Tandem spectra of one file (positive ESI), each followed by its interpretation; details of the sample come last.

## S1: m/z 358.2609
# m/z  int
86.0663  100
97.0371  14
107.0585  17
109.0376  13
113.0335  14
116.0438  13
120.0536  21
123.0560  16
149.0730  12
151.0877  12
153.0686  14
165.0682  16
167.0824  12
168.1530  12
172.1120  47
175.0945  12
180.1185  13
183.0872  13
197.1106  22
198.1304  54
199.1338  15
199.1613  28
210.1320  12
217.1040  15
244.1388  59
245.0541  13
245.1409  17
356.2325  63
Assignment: No formula scored well. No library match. RT = 185 s

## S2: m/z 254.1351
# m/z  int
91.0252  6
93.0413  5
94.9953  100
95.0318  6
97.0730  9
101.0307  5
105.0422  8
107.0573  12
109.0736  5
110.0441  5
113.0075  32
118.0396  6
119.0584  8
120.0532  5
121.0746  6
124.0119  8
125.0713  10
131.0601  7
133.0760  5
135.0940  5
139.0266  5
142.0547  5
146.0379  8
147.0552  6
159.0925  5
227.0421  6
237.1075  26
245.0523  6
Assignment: Neutral losses: NH3 to 237.1075. No formula scored well. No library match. RT = 186 s

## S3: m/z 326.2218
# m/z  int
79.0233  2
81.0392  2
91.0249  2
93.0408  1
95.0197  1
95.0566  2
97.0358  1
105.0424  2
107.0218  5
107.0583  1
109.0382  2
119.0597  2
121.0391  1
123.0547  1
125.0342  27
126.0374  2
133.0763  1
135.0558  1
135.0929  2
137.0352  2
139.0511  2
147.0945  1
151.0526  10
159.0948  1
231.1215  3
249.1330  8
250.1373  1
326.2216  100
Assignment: By mass alone: 133.0763 C8H9N2+, 125.0342 C5H5N2O2+, 119.0597 C7H7N2+. No formula scored well. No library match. RT = 187 s

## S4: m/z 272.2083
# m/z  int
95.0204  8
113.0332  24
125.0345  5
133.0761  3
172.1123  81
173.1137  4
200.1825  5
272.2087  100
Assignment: No formula scored well. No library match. RT = 188 s

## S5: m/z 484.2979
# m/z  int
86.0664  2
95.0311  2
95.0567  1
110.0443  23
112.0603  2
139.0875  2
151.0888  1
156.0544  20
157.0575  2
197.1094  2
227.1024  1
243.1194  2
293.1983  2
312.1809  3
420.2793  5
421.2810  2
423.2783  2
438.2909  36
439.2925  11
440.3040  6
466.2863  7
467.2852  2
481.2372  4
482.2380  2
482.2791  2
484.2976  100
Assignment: Neutral losses: H2O to 466.2863, CH2O2 to 438.2909, CH2O2 + H2O to 420.2793. No formula scored well. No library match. RT = 189 s

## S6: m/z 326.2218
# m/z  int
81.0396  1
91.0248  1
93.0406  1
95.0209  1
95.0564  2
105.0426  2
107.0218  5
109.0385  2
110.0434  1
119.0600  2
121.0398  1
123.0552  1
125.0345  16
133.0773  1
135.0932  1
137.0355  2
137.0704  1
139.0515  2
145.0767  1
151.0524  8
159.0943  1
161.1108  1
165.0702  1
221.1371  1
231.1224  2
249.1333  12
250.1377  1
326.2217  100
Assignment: By mass alone: 125.0345 C5H5N2O2+, 119.0600 C7H7N2+. No formula scored well. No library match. RT = 189 s

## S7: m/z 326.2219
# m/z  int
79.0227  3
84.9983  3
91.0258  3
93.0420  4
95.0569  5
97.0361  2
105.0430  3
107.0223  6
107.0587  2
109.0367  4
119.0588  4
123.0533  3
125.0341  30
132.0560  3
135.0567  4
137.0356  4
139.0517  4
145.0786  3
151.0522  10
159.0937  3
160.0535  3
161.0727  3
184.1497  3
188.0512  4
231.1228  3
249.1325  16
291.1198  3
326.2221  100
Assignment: By mass alone: 125.0341 C5H5N2O2+. No formula scored well. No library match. RT = 191 s

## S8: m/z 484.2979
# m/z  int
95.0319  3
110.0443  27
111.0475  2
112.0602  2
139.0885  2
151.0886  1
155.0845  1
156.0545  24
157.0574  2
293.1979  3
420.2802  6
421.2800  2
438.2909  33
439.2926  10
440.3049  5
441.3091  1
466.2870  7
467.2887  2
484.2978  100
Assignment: Neutral losses: H2O to 466.2870, CH2O2 to 438.2909, CH2O2 + H2O to 420.2802. No formula scored well. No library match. RT = 192 s

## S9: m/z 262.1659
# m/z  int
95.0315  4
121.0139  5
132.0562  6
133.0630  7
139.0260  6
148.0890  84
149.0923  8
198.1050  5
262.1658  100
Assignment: Candidate ion formulas, none certain: C12H24NO5+ (45% of fragment height). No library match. RT = 193 s

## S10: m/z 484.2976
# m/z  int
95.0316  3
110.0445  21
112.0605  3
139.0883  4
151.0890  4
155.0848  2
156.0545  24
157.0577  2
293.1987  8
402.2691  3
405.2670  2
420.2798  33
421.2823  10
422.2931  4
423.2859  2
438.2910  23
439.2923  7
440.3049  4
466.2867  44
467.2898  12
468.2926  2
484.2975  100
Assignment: Neutral losses: H2O to 466.2867, CH2O2 to 438.2910, CH2O2 + H2O to 420.2798. No formula scored well. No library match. RT = 194 s

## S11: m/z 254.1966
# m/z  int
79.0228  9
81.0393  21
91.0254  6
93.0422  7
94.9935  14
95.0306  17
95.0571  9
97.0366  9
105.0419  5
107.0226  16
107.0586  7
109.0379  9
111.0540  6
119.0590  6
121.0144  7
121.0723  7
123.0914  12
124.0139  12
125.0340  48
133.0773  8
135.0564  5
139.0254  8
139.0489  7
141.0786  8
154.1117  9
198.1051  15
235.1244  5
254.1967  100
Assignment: By mass alone: 123.0914 C7H11N2+. No formula scored well. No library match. RT = 198 s

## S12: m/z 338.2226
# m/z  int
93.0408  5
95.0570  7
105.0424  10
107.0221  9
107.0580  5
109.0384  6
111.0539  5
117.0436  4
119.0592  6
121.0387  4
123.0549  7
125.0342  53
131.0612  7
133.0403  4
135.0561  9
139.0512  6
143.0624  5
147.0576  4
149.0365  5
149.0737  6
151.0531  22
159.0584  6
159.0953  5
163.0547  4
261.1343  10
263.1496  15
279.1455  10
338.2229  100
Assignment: By mass alone: 125.0342 C5H5N2O2+. No formula scored well. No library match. RT = 202 s

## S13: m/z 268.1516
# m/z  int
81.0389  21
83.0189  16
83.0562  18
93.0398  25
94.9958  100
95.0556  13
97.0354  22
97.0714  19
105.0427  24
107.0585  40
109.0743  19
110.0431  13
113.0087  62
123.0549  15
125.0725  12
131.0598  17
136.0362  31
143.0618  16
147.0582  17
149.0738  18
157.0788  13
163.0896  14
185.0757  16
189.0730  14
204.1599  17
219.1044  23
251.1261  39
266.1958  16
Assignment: By mass alone: 131.0598 C8H7N2+. No formula scored well. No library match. RT = 206 s

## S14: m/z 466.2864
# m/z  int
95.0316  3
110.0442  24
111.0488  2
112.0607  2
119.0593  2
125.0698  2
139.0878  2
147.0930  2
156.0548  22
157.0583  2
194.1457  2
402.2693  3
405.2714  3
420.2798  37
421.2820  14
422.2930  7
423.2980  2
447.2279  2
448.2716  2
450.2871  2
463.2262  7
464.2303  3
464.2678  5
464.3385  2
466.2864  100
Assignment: Neutral losses: CH2O2 to 420.2798. By mass alone: 156.0548 C9H6N3+. No formula scored well. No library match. RT = 209 s

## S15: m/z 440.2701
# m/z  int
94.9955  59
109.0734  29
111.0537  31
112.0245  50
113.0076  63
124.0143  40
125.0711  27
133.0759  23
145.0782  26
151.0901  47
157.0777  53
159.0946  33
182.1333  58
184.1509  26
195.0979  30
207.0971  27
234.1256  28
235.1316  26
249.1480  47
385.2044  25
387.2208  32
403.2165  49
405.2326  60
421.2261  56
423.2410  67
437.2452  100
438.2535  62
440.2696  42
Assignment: Neutral losses: NH3 to 423.2410, H2O + NH3 to 405.2326. By mass alone: 133.0759 C8H9N2+, 125.0711 C6H9N2O+. No formula scored well. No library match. RT = 211 s

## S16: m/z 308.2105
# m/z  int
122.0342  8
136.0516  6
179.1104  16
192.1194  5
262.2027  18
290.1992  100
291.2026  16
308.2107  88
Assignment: Neutral losses: H2O to 290.1992. Candidate ion formulas, none certain: C13H31N3O3P+ (41% of fragment height). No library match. RT = 212 s

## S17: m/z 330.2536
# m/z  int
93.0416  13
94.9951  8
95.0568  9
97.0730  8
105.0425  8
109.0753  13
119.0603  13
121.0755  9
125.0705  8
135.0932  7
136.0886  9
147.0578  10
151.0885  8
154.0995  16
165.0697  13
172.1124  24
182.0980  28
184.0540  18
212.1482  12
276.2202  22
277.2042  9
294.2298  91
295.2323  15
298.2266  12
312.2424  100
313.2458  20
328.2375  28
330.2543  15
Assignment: Neutral losses: H2O to 312.2424, CH4O to 298.2266, 3 H2O to 276.2202. By mass alone: 172.1124 C12H14N+, 121.0755 C7H9N2+, 119.0603 C7H7N2+, 109.0753 C6H9N2+. No formula scored well. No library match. RT = 212 s

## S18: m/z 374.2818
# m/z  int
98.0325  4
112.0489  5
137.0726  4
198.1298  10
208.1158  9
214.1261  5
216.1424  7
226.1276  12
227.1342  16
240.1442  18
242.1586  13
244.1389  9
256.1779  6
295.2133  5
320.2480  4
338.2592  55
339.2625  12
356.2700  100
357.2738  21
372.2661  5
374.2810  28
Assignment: Neutral losses: H2O to 356.2700, 2 H2O to 338.2592. Candidate ion formulas, none certain: C22H36N3O2+ (28% of fragment height). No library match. RT = 212 s

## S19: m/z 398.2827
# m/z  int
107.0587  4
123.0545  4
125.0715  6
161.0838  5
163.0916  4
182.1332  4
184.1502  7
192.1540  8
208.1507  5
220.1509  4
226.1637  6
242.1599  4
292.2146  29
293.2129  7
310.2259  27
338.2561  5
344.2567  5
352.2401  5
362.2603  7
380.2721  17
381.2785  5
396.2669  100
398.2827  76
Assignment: Neutral losses: H2O to 380.2721. By mass alone: 125.0715 C6H9N2O+. Candidate ion formulas, none certain: C22H41NO3P+ (54% of fragment height). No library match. RT = 214 s

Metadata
Organism: Collybia cirrhata
MS platform: impact HD
Sample metadata: material: mushroom fruiting body tissue; extract: methanol; setting: wild collected, mushroom festival, rural
Title: Mount Pisgah Mushrooms 2019 Samples
